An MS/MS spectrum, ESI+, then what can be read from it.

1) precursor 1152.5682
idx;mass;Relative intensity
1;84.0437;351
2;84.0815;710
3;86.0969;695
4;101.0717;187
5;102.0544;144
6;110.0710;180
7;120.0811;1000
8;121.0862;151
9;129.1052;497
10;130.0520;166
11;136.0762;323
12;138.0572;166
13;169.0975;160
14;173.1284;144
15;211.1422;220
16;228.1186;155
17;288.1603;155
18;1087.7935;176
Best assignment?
By mass alone: 102.0544 C4H8NO2+, 101.0717 C4H9N2O+, 86.0969 C5H12N+, 84.0815 C5H10N+. Possible markers: 86.0969 (leucine or isoleucine immonium), 84.0815 (lysine or pipecolate immonium). RT 3.8 min.

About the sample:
Organism or sample type: Homo sapiens
MS platform: maXis
Preparation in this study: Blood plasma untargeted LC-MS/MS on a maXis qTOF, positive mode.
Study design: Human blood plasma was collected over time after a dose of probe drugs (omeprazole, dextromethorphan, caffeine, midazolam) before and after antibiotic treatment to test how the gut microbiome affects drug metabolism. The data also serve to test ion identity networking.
Clinical group: before antibiotics
Time: 360 min after dosing
Material: blood plasma
Treatment: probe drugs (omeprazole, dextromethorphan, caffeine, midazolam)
Method: LC-MS/MS positive mode maXis
Project: INN - Drug Metabolism Blood
